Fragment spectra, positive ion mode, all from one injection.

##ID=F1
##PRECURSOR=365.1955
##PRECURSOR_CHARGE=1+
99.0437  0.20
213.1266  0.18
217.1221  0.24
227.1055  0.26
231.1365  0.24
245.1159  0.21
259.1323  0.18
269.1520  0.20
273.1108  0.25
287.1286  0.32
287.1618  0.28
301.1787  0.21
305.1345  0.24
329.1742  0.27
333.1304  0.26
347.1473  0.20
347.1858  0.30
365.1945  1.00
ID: The ion is C20H29O6+. Elutes at 419 s.
Peaks:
- 99.0437 C5H7O2+
- 213.1266 C15H17O+
- 217.1221 C14H17O2+
- 231.1365 C15H19O2+
- 245.1159 C15H17O3+
- 259.1323 C16H19O3+
- 269.1520 C18H21O2+
- 301.1787 C19H25O3+
- 329.1742 C20H25O4+
- 365.1945 C20H29O6+ precursor

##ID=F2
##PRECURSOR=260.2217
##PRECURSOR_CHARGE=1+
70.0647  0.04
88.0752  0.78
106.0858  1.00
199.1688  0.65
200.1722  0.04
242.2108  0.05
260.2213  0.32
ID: Likely N,N-bis(2-hydroxyethyl)decanamide, CCCCCCCCCC(=O)N(CCO)CCO (C14H29NO3, [M+H]+). Class: Fatty Acyls. Elutes at 439 s.
Peaks:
- 70.0647 C4H8N+
- 88.0752 C4H10NO+
- 106.0858 C4H12NO2+ from *N(CCO)CCO
- 199.1688 C12H23O2+
- 242.2108 C14H28NO2+
- 260.2213 C14H30NO3+ precursor
Ranked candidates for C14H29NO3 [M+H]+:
- 77% N,N-bis(2-hydroxyethyl)decanamide, CCCCCCCCCC(=O)N(CCO)CCO
- 23% other

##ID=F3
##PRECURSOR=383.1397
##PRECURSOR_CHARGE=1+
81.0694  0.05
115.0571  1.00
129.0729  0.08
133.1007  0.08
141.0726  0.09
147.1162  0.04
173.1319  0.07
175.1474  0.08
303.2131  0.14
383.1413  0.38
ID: Low-mass fragments fit 173.1319 C13H17+, 133.1007 C10H13+, 81.0694 C6H9+. Elutes at 444 s.

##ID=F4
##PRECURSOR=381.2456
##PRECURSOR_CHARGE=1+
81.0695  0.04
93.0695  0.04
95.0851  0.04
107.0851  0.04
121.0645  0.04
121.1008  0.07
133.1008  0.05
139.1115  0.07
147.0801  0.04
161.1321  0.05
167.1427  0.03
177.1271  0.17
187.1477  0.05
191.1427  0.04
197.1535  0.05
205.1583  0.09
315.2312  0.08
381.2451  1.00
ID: Ranked ion formulas (unconfirmed): C22H37O3S+, score 0.75. Under C22H37O3S+: main product ions: 315.2312 C21H31O2+, 205.1583 C14H21O+, 197.1535 C12H21O2+, 191.1427 C13H19O+, 187.1477 C14H19+, 177.1271 C12H17O+, 167.1427 C11H19O+, 161.1321 C12H17+, 147.0801 C10H11O+, 139.1115 C9H15O+, 133.1008 C10H13+, 121.1008 C9H13+, 121.0645 C8H9O+, 107.0851 C8H11+, 95.0851 C7H11+, 93.0695 C7H9+, 81.0695 C6H9+. Elutes at 421 s.

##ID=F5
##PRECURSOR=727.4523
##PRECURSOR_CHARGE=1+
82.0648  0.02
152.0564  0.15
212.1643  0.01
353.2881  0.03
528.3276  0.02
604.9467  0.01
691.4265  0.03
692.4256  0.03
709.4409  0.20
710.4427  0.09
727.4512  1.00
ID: Tentative composition C41H63N2O9+. A better scan would help confirm this. Elutes at 447 s.

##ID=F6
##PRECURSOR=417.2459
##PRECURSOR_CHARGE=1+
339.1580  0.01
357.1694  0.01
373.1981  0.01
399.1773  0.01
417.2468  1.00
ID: The ion is C19H38NaO8+. A better scan would help confirm this. Elutes at 420 s.

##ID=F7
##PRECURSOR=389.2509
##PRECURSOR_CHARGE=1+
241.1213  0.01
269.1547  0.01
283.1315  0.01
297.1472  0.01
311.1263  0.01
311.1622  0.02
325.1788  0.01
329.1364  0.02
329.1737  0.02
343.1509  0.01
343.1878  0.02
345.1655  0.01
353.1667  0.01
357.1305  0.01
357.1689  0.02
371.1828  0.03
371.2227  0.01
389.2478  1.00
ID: The ion is C18H38NaO7+. This ion alone may not settle the call. Elutes at 433 s.

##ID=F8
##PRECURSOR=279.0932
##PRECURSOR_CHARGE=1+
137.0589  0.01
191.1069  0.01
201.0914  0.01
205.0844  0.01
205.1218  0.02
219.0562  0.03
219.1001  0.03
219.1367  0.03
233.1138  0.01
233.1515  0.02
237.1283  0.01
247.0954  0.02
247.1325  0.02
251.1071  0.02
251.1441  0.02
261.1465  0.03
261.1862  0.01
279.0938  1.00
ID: Tentative composition C18H16OP+. The call may need more than this one scan. Elutes at 443 s.

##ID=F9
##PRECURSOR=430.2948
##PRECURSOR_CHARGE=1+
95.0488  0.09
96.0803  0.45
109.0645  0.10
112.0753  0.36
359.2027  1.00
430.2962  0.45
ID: Tentative composition C26H40NO4+. A better scan would help confirm this. Elutes at 424 s.

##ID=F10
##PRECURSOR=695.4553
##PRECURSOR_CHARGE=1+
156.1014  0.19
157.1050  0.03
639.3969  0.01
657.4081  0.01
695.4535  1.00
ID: Tentative composition C33H68NaO13+. This ion alone may not settle the call. Elutes at 455 s.

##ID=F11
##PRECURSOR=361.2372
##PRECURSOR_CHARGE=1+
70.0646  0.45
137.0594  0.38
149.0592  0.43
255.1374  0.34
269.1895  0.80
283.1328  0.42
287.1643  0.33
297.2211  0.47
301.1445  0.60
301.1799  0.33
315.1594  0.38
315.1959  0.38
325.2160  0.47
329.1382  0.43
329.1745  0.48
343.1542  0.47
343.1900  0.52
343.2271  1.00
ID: Neutral losses: 2 H2O to 325.2160, CH2O2 + H2O to 297.2211. Low-mass fragments fit 137.0594 C8H9O2+, 70.0646 C4H8N+. Possible markers: 70.0646 (proline immonium). Elutes at 430 s.

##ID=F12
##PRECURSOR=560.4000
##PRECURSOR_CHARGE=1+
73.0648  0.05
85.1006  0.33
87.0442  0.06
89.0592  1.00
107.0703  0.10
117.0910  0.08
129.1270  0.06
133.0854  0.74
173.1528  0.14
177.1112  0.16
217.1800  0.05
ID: Tentatively CCCCCCOCCOCCOCCOCCOCCOCCOCCOCCOCCOCCO (C26H54O11, [M+NH4]+). Elutes at 450 s.
Peaks:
- 73.0648 C4H9O+
- 85.1006 C6H13+
- 87.0442 C4H7O2+
- 89.0592 C4H9O2+
- 107.0703 C4H11O3+
- 117.0910 C6H13O2+
- 129.1270 C8H17O+
- 133.0854 C6H13O3+
- 173.1528 C10H21O2+
- 177.1112 C8H17O4+
- 217.1800 C12H25O3+
Ranked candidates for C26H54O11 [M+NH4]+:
- 52% CCCCCCOCCOCCOCCOCCOCCOCCOCCOCCOCCOCCO
- 3% CCC(C)CCOCCOCCOCCOCCOCCOCCOCCOCCOCCOCCO (in silico)
- 45% other

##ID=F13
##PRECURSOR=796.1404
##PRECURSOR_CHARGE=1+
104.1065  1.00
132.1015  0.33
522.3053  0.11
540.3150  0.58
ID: Low-mass fragments fit 132.1015 C6H14NO2+, 104.1065 C5H14NO+. Possible markers: 104.1065 (choline). Elutes at 418 s.

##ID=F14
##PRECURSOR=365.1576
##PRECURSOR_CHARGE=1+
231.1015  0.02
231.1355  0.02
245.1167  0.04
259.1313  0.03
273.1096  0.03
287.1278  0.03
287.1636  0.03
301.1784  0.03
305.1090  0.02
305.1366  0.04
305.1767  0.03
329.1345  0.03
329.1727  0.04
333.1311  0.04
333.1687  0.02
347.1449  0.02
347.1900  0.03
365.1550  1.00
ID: Probably not a sample metabolite as such: calcium adduct ion, CaC17H29N2O2S+. Elutes at 415 s.

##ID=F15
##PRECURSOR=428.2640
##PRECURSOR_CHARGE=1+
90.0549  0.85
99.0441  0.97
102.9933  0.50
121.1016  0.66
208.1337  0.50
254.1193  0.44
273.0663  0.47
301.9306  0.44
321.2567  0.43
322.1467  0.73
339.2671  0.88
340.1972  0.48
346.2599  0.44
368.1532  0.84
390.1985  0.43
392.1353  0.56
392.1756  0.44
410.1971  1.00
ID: Tentative composition C22H38NO7+. A better scan would help confirm this. Elutes at 453 s.

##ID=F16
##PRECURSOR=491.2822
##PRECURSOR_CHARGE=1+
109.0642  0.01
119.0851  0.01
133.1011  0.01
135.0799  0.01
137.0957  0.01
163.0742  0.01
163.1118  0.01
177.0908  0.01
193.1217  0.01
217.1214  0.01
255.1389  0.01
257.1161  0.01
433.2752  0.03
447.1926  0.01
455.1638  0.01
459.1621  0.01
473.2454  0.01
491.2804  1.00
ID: Low-mass fragments fit 137.0957 C9H13O+, 135.0799 C9H11O+, 133.1011 C10H13+, 119.0851 C9H11+, 109.0642 C7H9O+. Elutes at 448 s.

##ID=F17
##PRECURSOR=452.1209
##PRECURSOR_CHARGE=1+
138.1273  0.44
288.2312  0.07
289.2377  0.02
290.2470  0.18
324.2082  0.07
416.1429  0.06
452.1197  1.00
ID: Neutral losses: HCl to 416.1429. Low-mass fragments fit 138.1273 C9H16N+. Elutes at 432 s.

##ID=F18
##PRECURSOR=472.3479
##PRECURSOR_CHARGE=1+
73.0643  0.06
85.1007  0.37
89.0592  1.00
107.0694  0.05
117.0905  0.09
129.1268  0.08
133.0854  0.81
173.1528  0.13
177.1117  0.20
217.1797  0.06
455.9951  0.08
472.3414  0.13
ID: Tentatively CCCCCCOCCOCCOCCOCCOCCOCCOCCOCCO (C22H46O9, [M+NH4]+). Class: Organooxygen compounds. Elutes at 442 s.
Peaks:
- 73.0643 C4H9O+
- 85.1007 C6H13+
- 89.0592 C4H9O2+
- 107.0694 C4H11O3+
- 117.0905 C6H13O2+
- 129.1268 C8H17O+
- 133.0854 C6H13O3+
- 173.1528 C10H21O2+
- 177.1117 C8H17O4+
- 217.1797 C12H25O3+
- 472.3414 C22H50NO9+ precursor
Ranked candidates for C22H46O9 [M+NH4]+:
- 59% CCCCCCOCCOCCOCCOCCOCCOCCOCCOCCO
- 8% CCC(C)CCOCCOCCOCCOCCOCCOCCOCCOCCO
- 33% other

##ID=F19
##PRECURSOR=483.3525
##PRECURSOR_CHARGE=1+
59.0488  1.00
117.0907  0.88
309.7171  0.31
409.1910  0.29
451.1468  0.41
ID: Tentatively PPG (8), CC(O)COC(C)COC(C)COC(C)COC(C)COC(C)COC(C)COC(C)CO (C24H50O9, [M+H]+). Elutes at 428 s.
Peaks:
- 59.0488 C3H7O+
- 117.0907 C6H13O2+
Ranked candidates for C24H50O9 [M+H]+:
- 60% PPG (8), CC(O)COC(C)COC(C)COC(C)COC(C)COC(C)COC(C)COC(C)CO
- 40% other

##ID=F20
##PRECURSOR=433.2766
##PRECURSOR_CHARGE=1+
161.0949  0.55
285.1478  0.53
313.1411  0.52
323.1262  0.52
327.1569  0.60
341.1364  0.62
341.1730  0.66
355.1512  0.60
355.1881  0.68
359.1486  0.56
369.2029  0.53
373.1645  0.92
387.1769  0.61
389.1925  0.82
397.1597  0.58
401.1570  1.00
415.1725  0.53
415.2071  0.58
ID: Tentative composition C20H42NaO8+. This ion alone may not settle the call. Elutes at 439 s.

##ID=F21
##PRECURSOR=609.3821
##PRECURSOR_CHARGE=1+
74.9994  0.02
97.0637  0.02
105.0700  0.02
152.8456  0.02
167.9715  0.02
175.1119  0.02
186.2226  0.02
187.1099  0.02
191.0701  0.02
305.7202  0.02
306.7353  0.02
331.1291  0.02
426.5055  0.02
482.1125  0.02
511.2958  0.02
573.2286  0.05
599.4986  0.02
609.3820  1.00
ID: The ion is C28H58NaO12+. This ion alone may not settle the call. Elutes at 453 s.

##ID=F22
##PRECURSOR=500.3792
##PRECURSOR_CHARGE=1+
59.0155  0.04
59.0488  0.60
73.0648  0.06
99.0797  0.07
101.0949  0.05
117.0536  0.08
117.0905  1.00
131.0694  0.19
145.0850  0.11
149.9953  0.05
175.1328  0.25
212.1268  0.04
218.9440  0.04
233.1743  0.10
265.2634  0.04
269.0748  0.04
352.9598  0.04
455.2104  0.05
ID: Likely PPG (8), CC(O)COC(C)COC(C)COC(C)COC(C)COC(C)COC(C)COC(C)CO (C24H50O9, [M+NH4]+). Class: Organooxygen compounds. Elutes at 427 s.
Peaks:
- 59.0488 C3H7O+
- 73.0648 C4H9O+
- 99.0797 C6H11O+
- 101.0949 C6H13O+
- 117.0536 C5H9O3+
- 117.0905 C6H13O2+
- 131.0694 C6H11O3+
- 145.0850 C7H13O3+
- 175.1328 C9H19O3+
- 212.1268 C11H18NO3+
- 233.1743 C12H25O4+
Ranked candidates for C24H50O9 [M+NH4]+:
- 85% PPG (8), CC(O)COC(C)COC(C)COC(C)COC(C)COC(C)COC(C)COC(C)CO
- 15% other

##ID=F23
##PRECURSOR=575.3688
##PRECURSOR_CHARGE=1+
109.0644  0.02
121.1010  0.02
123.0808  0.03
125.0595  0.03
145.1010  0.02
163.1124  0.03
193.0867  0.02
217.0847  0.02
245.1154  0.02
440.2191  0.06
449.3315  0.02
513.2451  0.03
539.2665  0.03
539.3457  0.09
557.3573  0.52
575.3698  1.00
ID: Tentative composition C32H51N2O7+. A better scan would help confirm this. Elutes at 429 s.
Peaks:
- 109.0644 C7H9O+
- 121.1010 C9H13+
- 123.0808 C8H11O+
- 125.0595 C7H9O2+
- 145.1010 C11H13+
- 217.0847 C13H13O3+
- 539.3457 C32H47N2O5+
- 557.3573 C32H49N2O6+
- 575.3698 C32H51N2O7+ precursor

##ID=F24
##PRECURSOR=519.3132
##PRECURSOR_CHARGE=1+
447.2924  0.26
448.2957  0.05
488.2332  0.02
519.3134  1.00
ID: Tentatively CCCCCCCOCCOCCOCCOCCOCCOCCOCCOCCC(=O)O (C24H48O10, [M+Na]+). Elutes at 429 s.
Ranked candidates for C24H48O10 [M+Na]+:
- 62% CCCCCCCOCCOCCOCCOCCOCCOCCOCCOCCC(=O)O
- 38% other

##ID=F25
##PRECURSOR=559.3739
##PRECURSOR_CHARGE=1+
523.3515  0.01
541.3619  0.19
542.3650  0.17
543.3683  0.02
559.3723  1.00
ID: Tentative composition C32H51N2O6+. Elutes at 414 s.
Peaks:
- 523.3515 C32H47N2O4+
- 541.3619 C32H49N2O5+
- 559.3723 C32H51N2O6+ precursor
Ranked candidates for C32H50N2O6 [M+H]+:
- 12% CC1CC(C)CC(C)C(O)C(C#N)=CC=CCC(C2CCCC2C(=O)N2CCOCC2)OC(=O)CC(O)C(C)C1
- 4% CC1(C)CC(C(CC(=O)O)NC(=O)CON=C2C=C3CCC4C(CCC5(C)C4CCC5(C)O)C3(C)CC2)CCO1
- 84% other

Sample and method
Source given for the study: environmental samples
Instrument: LTQ Orbitrap Elite
Site: Border Field
Method: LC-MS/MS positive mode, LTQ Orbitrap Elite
Material: seawater or river water
Setting: surf zone
Extract: PPL solid-phase extraction
Latitude and longitude as deposited: 32.54 N, 117.13 W
Project: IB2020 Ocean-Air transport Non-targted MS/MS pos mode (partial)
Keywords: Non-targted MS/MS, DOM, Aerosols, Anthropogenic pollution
